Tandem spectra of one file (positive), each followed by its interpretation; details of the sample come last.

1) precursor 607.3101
Abundant (>20%)	359.160 [C19H23N2O5+] / 343.166 [C19H23N2O4+] / 482.231 [C31H32NO4+] / 360.165 / 465.225 [C26H31N3O5+•]
Less abundant (5-20%)	358.153 [C19H22N2O5+•] / 605.299 / 464.217 [C26H30N3O5+] / 483.234 / 344.165 [C23H22NO2+] / 589.299 / 215.138 [C10H19N2O3+] / 86.097 [C5H12N+] / 180.102 [C10H14NO2+] / 480.215 / 202.084 / 304.131 / 177.055 [C10H9O3+]
Call: Ion C33H43N4O7+, likely [M+H]+ of C33H42N4O7; structure open. Class: Tetrapyrroles and derivatives. Eluted at 4.0 min.

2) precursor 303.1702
Abundant (>20%)	180.102 [C10H14NO2+] / 168.004 / 124.076 [C7H10NO+] / 148.077 [C9H10NO+]
Less abundant (5-20%)	257.128 [C15H17N2O2+ (C2H6O lost)] / 243.115 / 228.091 / 181.104 / 120.080 [C8H10N+] / 121.087 / 255.068 / 215.078 / 138.092 [C8H12NO+] / 201.142 / 227.087 / 136.109 / 212.101 / 136.074
Call: Ion C17H23N2O3+, likely [M+H]+ of C17H22N2O3; structure open. Eluted at 4.0 min.
Candidates for C17H22N2O3 [M+H]+, with the chance of each: trichostatin A, CC(C=CC(=O)NO)=CC(C)C(=O)c1ccc(N(C)C)cc1: 0.11; something else: 0.89

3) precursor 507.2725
Abundant (>20%)	507.272 [C23H43N2O8S+ (precursor)] / 382.259 [C21H36NO5+] / 221.153 [C14H21O2+] / 126.022 [C2H8NO3S+] / 203.143 [C14H19O+] / 383.262 / 175.148 [C13H19+]
Less abundant (5-20%)	185.132 [C14H17+] / 381.274 [C21H37N2O4+] / 144.101 [C7H14NO2+] / 85.029 [C4H5O2+] / 346.170 / 123.081 [C8H11O+] / 119.086 [C9H11+] / 323.184 [C18H27O5+] / 137.098 / 162.113 [C7H16NO3+] / 328.157 [C16H26NO4S+]
Call: Best ion formula, uncertain: C23H43N2O8S+. Eluted at 4.1 min.

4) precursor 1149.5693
Abundant (>20%)	205.070 [C8H13O6+] / 439.357 [C30H47O2+] / 145.049 [C6H9O4+] / 457.369 / 187.061 [C8H11O5+] / 421.346 [C30H45O+]
Less abundant (5-20%)	163.061 / 127.038 [C6H7O3+] / 189.087 / 141.016 / 458.374 / 206.072 / 440.358 / 422.348 / 133.051
Low abundance (<5%)	159.029 [C6H7O5+] / 423.357 / 597.382
Call: Tentatively CC(=O)OC1C(OC2OC(C)C(O)C(O)C2O)C(C)(C)CC2C3=CCC4C5(C)CCC(OC6OC(C(=O)O)C(O)C(OC7OC(CO)C(O)C7O)C6OC6OC(CO)C(O)C(O)C6O)C(C)(C)C5CCC4(C)C3(C)CC(O)C21CO or a related isomer (C55H88O25, [M+H]+). Eluted at 4.2 min.

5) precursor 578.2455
Abundant (>20%)	309.258 [C23H33+] / 355.263 [C24H35O2+] / 337.253 [C24H33O+] / 480.277 [C26H42NO5S+ (H2O4S lost)] / 126.021 [C2H8NO3S+] / 462.267 / 481.285 [C26H43NO5S+•] / 498.285 / 356.266 / 215.180 [C16H23+] / 159.118 [C12H15+] / 227.144
Less abundant (5-20%)	319.243 / 310.260 / 201.163 [C15H21+] / 338.257 / 199.148 [C15H19+] / 145.102
Call: Ion C26H44NO9S2+, likely [M+H]+ of C26H43NO9S2; structure open. Class: Steroids and steroid derivatives. Eluted at 4.2 min.
Candidates for C26H43NO9S2 [M+H]+, with the chance of each: CC(CCC(=O)NCCS(=O)(=O)O)C1CCC2C3CCC4CC(OS(=O)(=O)O)CCC4(C)C3CC(=O)C12C (in silico): 0.15; something else: 0.85

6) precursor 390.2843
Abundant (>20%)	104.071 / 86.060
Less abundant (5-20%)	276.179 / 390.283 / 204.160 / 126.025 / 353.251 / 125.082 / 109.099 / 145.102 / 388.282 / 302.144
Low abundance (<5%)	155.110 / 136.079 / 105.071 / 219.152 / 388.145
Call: Low-mass fragments fit 125.082 C5H9N4+, 104.071 C4H10NO2+, 86.060 C4H8NO+. Tentative formulas, best first: C20H40NO6+ (score 0.31, explains 37%). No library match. Eluted at 4.2 min.

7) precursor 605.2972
Abundant (>20%)	464.217 [C26H30N3O5+] / 343.167 [C22H21N3O+•] / 465.222 / 591.317 / 480.215 [C28H32O7+•] / 463.211 [C28H31O6+] / 462.202 [C26H28N3O5+] / 466.216
Less abundant (5-20%)	353.246 / 467.235 / 482.227 [C26H32N3O6+] / 180.102 [C10H14NO2+] / 481.221 [C28H33O7+] / 536.235 / 120.081 [C8H10N+] / 297.128 [C22H17O+] / 587.288 [C33H39N4O6+ (H2O lost)] / 390.179 [C20H26N2O6+•]
Call: Ion C33H41N4O7+, likely [M+H]+ of C33H40N4O7; structure open. Class: Tetrapyrroles and derivatives. Eluted at 4.2 min.

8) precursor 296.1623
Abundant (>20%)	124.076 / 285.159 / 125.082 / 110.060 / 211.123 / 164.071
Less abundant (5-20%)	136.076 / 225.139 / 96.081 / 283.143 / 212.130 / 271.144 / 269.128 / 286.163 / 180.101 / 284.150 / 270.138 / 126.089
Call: Low-mass fragments fit 125.082 C5H9N4+, 124.076 C7H10NO+, 110.060 C6H8NO+, 96.081 C6H10N+. Formula: undetermined. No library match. Eluted at 4.2 min.

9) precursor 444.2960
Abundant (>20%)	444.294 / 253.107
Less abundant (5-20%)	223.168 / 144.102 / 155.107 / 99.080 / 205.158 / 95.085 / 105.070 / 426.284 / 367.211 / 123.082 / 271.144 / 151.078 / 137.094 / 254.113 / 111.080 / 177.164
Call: Best ion formula, uncertain: C23H42NO7+. This scan alone may not settle the call. Eluted at 4.3 min.

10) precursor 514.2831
Abundant (>20%)	335.236 [C24H31O+] / 478.262 [C26H40NO5S+ (2 H2O lost)] / 353.249 / 317.227 [C24H29+] / 336.240 / 227.143 [C16H19O+] / 460.250 [C23H40O7S+•] / 126.021 [C2H8NO3S+]
Less abundant (5-20%)	253.158 [C18H21O+] / 461.255 / 199.147 / 209.134 / 235.147 / 354.251 / 496.272 [C26H42NO6S+ (H2O lost)] / 479.268 / 371.260 [C21H39O3S+] / 225.168 [C14H25S+]
Call: [M+H]+ of C26H43NO7S; best candidate, uncertain: 7-oxo-taurodeoxycholate, CC(CCC(=O)NCCS(=O)(=O)O)C1CCC2C3C(=O)CC4CC(O)CCC4(C)C3CC(O)C12C. Class: Steroids and steroid derivatives. Eluted at 4.3 min.
Candidates for C26H43NO7S [M+H]+, with the chance of each: 7-oxo-taurodeoxycholate, CC(CCC(=O)NCCS(=O)(=O)O)C1CCC2C3C(=O)CC4CC(O)CCC4(C)C3CC(O)C12C: 0.70; something else: 0.30

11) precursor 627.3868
Abundant (>20%)	624.032 / 229.154 [C11H21N2O3+] / 272.177 [C18H24O2+•] / 300.174 [C22H22N+]
Less abundant (5-20%)	625.039 / 355.262 [C24H35O2+] / 180.102 [C10H14NO2+] / 201.051 / 255.148 [C14H17N5+•] / 460.174 / 542.021 / 488.174 / 323.087 / 301.174 / 273.170 [C14H25O5+] / 328.225 / 182.081 [C9H12NO3+] / 302.158
Call: Best ion formula, uncertain: C33H51N6O6+. This scan alone may not settle the call. Eluted at 4.4 min.

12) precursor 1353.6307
Abundant (>20%)	247.082 [C10H15O7+] / 169.049 [C8H9O4+] / 439.357 [C30H47O2+] / 187.060 [C8H11O5+] / 109.028 [C6H5O2+] / 421.348 [C30H45O+] / 457.369 [C30H49O3+] / 440.362 / 163.061 [C6H11O5+] / 458.372 / 127.040 [C6H7O3+]
Less abundant (5-20%)	422.350 / 615.392 / 141.020 / 229.069 / 159.028 [C6H7O5+] / 379.125 / 616.387
Call: Best ion formula, uncertain: C63H101O31+. Class: Organooxygen compounds. Eluted at 4.4 min.

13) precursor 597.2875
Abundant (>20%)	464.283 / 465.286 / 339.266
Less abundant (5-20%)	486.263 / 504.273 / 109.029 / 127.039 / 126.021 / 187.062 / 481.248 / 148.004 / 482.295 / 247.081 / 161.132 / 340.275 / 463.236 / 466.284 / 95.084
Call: Ion formula C26H49N2O9S2+; adduct and structure open. Eluted at 4.5 min.

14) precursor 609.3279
Abundant (>20%)	180.102 [C10H14NO2+] / 303.171 [C17H23N2O3+]
Less abundant (5-20%)	181.105 / 304.173 / 124.076 [C7H10NO+] / 484.243 [C26H34N3O6+] / 301.154 [C17H21N2O3+]
Low abundance (<5%)	317.148 / 182.081 / 287.140 / 347.160 / 607.281 / 164.070 / 485.249 / 182.107 / 302.157 / 138.092 / 305.177
Call: Ion C33H45N4O7+, likely [M+H]+ of C33H44N4O7; structure open. Class: Tetrapyrroles and derivatives. Eluted at 4.6 min.
Candidates for C33H44N4O7 [M+H]+, with the chance of each: CCC1=C(C)C(Cc2[nH]c(Cc3[nH]c(CC4NC(=O)C(C)=C4CCO)c(C)c3CCC(=O)O)c(CCC(=O)O)c2C)NC1=O: 0.30; CC=C1C(=O)NC(Cc2[nH]c(Cc3[nH]c(=CC4NC(=O)C(C)C4CC)c(=CO)c3CCC(=O)O)c(CCC(=O)O)c2C)C1C: 0.04; CCC1C(=O)NC(Cc2[nH]c(Cc3[nH]c(C=C4NC(=O)C(C)C4CC)c(C)c3CCC(=O)O)c(CCC(=O)O)c2C)C1=CO: 0.04; something else: 0.62

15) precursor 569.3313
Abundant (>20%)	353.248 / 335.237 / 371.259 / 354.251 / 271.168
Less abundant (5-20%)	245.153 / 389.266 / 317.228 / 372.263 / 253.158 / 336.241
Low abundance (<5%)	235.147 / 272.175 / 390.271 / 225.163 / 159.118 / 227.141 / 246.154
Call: Ion C30H49O10+, likely [M+H]+ of C30H48O10; structure open. Some main peaks are unassigned, so the spectrum may be mixed. Eluted at 4.6 min.

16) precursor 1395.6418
Abundant (>20%)	289.092 / 229.070 / 169.049
Less abundant (5-20%)	439.356 / 127.039 [C6H7O3+] / 290.094 / 457.369 / 187.059 [C6H9N3O4+•] / 163.059 [C6H11O5+] / 421.346 / 109.029 [C6H5O2+] / 211.060 / 440.361
Low abundance (<5%)	145.049 [C6H9O4+] / 103.039 [C4H7O3+] / 141.018 [C6H5O4+] / 230.074 / 458.373
Call: Best ion formula, uncertain: C70H95N10O16S2+. Another ion of the same compound would help confirm this. Eluted at 4.6 min.

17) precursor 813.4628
Abundant (>20%)	371.258 [C24H35O3+] / 353.248 [C24H33O2+] / 405.264 [C24H37O5+] / 372.262 / 335.237 [C24H31O+] / 354.250
Less abundant (5-20%)	387.253 [C24H35O4+] / 406.267 / 389.270 / 355.261 / 373.269 / 369.244 / 336.239
Low abundance (<5%)	271.169 [C18H23O2+] / 439.356 [C30H47O2+] / 343.262 / 390.271 / 421.349
Call: Tentatively Kudzusaponin SA1, CC1(C)CC2C3=CCC4C5(C)CCC(OC6OC(C(=O)O)C(O)C(O)C6OC6OC(CO)C(O)C(O)C6O)C(C)(CO)C5CCC4(C)C3(C)CCC2(C)C(O)C1O or a related isomer (C42H68O15, [M+H]+). This scan alone may not settle the call. Eluted at 4.7 min.
Candidates for C42H68O15 [M+H]+, with the chance of each: Kudzusaponin SA1, CC1(C)CC2C3=CCC4C5(C)CCC(OC6OC(C(=O)O)C(O)C(O)C6OC6OC(CO)C(O)C(O)C6O)C(C)(CO)C5CCC4(C)C3(C)CCC2(C)C(O)C1O: 0.29; CC1(CO)CCC2(CO)C(O)CC3(C)C(=CCC4C5(C)CCC(OC6OC(C(=O)O)C(O)C(OC7OC(CO)C(O)C(O)C7O)C6O)C(C)(C)C5CCC43C)C2C1: 0.03; CC1(CO)CC(O)C2(C)CCC3(C)C(=CCC4C5(C)CCC(OC6OC(C(=O)O)C(O)C(O)C6OC6OC(CO)C(O)C(O)C6O)C(C)(CO)C5CCC43C)C2C1: 0.03; something else: 0.65

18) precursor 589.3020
Abundant (>20%)	464.218 [C26H30N3O5+] / 465.224 [C26H31N3O5+•] / 466.229 / 348.208 [C22H26N3O+] / 421.237 [C27H33O4+] / 406.211 [C24H28N3O3+]
Less abundant (5-20%)	589.302 [C33H41N4O6+ (precursor)] / 346.192 [C22H24N3O+] / 392.195 [C23H26N3O3+] / 343.167 / 333.183 / 447.217 [C28H31O5+] / 299.140 [C17H19N2O3+] / 405.207 [C26H29O4+] / 349.211 / 407.214 / 422.236 / 467.236
Call: Ion C33H41N4O6+, likely [M+H]+ of C33H40N4O6; structure open. Class: Tetrapyrroles and derivatives. Eluted at 4.8 min.
Candidates for C33H40N4O6 [M+H]+, with the chance of each: CC=C1C(=CC2=NC(=Cc3[nH]c(CC4NC(=O)C(CC)=C4C)c(C)c3CCC(=O)O)C(CCC(=O)O)=C2C)NC(=O)C1C (in silico): 0.13; something else: 0.87

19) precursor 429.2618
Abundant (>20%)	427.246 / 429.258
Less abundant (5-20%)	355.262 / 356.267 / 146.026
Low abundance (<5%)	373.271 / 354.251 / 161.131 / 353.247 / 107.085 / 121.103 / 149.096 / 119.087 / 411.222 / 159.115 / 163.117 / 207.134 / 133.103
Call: Best ion formula, uncertain: C26H37O5+. May be an in-source fragment. Eluted at 4.8 min.

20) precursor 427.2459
Abundant (>20%)	427.244 [C24H36NaO5+ (precursor)] / 355.264 / 373.274 / 247.169 [C16H23O2+] / 356.266 / 261.184 / 161.132 [C12H17+] / 353.246 [C22H34NaO2+ (C2H2O3 lost)] / 107.086 [C8H11+]
Less abundant (5-20%)	411.224 / 213.166 / 371.260 / 145.101 [C11H13+] / 207.136 [C11H20NaO2+] / 133.103 / 374.278 / 199.149 / 225.164 [C17H21+]
Call: Best ion formula, uncertain: C24H36NaO5+. This scan alone may not settle the call. Eluted at 4.8 min.

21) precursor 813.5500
Abundant (>20%)	373.274 [C24H37O3+] / 355.264 [C24H35O2+]
Less abundant (5-20%)	374.277 / 387.253 [C24H35O4+] / 351.232 [C24H31O2+] / 261.186 [C17H25O2+] / 369.242 [C24H33O3+] / 356.267 / 247.170 [C16H23O2+]
Low abundance (<5%)	337.252 / 388.258 / 405.261 / 389.268 / 259.169 / 207.139 / 231.176 / 223.168 / 371.261
Call: Best ion formula, uncertain: C48H77O10+. Eluted at 4.8 min.

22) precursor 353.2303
Abundant (>20%)	353.232 [C18H34NaO5+ (precursor)] / 213.163 / 145.101 [C11H13+] / 147.117 [C11H15+] / 105.069 [C8H9+] / 133.101 [C10H13+]
Less abundant (5-20%)	119.084 / 159.116 [C12H15+] / 107.087 / 227.181 / 173.131 / 157.100 [C12H13+] / 199.148 [C15H19+] / 185.132 [C14H17+] / 143.089 / 171.117 [C13H15+] / 135.117 [C10H15+] / 169.104
Call: Best ion formula, uncertain: C18H34NaO5+. This scan alone may not settle the call. Eluted at 4.8 min.

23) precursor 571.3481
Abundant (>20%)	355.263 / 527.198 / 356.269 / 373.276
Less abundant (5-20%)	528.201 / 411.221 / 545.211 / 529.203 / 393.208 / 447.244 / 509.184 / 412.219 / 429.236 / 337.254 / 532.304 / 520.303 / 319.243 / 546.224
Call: Ion formula C30H51O10+; adduct and structure open. This scan alone may not settle the call. Some main peaks are unassigned, so the spectrum may be mixed. Eluted at 4.8 min.

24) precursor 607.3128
Abundant (>20%)	166.086 [C9H12NO2+] / 180.102 [C10H14NO2+] / 148.075 [C9H10NO+] / 303.171 / 291.170 [C16H23N2O3+] / 305.149 [C16H21N2O4+]
Less abundant (5-20%)	273.159 [C16H21N2O2+] / 287.139 [C16H19N2O3+] / 301.153 [C14H23NO6+•] / 167.089 / 187.107 [C8H15N2O3+] / 482.227 [C26H32N3O6+] / 299.141 / 357.144 [C19H21N2O5+] / 304.176 / 359.161 [C19H23N2O5+]
Low abundance (<5%)	303.135 / 245.127
Call: Best ion formula, uncertain: C33H43N4O7+. Class: Tetrapyrroles and derivatives. Eluted at 4.9 min.

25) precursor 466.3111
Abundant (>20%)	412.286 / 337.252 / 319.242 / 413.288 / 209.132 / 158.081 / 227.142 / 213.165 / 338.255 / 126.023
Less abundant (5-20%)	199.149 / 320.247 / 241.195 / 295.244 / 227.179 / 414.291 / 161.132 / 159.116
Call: Low-mass fragments fit 161.132 C12H17+, 158.081 C7H12NO3+. Formula: undetermined. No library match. Eluted at 4.9 min.

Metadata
Species: Acinonyx jubatus
Mass spectrometer: maXis
Method: C18 positive ESI maXis
Health: healthy
Treatment: original diet (Special Beef)
Material: feces
Data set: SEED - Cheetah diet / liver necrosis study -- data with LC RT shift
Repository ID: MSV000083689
